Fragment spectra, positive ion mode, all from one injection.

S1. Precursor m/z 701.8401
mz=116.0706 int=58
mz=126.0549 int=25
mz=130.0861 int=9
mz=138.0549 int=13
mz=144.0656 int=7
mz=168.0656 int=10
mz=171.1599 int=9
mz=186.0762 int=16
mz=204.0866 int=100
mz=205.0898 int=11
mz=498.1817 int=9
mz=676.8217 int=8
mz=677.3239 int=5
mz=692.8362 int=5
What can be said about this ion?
By mass alone: 171.1599 C8H19N4+, 168.0656 C8H10NO3+, 144.0656 C6H10NO3+, 138.0549 C7H8NO2+, 130.0861 C6H12NO2+, 126.0549 C6H8NO2+, 116.0706 C5H10NO2+. tR 5.6 min.

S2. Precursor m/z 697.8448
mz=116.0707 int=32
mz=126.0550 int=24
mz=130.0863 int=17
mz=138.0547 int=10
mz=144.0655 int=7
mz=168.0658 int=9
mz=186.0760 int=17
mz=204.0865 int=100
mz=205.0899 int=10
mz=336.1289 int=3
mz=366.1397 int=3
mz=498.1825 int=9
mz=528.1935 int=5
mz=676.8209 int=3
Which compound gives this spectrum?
By mass alone: 168.0658 C8H10NO3+, 144.0655 C6H10NO3+, 138.0547 C7H8NO2+, 130.0863 C6H12NO2+, 126.0550 C6H8NO2+, 116.0707 C5H10NO2+. tR 5.6 min.

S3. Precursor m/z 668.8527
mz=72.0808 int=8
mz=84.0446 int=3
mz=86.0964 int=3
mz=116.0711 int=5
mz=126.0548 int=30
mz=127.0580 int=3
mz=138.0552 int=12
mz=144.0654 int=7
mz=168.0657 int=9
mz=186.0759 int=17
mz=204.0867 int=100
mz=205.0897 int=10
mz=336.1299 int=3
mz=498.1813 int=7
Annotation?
By mass alone: 168.0657 C8H10NO3+, 144.0654 C6H10NO3+, 138.0552 C7H8NO2+, 126.0548 C6H8NO2+, 72.0808 C4H10N+. tR 5.6 min.

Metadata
Organism: Melophlus (sponge)
Study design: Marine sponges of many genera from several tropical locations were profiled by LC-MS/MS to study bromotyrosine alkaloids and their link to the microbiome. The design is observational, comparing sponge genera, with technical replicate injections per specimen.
Sample: setting: Guam; method: C18 reversed phase, positive ESI, Bruker ImpactII Qq-TOF; extract: dichloromethane-methanol (1:1); material: frozen sponge tissue
Project: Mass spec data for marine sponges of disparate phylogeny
